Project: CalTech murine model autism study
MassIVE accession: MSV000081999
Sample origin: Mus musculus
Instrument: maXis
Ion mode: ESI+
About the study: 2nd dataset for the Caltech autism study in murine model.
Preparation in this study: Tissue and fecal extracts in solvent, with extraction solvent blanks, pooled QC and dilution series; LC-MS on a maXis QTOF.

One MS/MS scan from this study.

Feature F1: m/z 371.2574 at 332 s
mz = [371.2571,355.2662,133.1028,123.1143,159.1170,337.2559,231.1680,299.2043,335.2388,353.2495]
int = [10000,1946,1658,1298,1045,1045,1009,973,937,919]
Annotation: Composition C24H35O3+; not identified further.
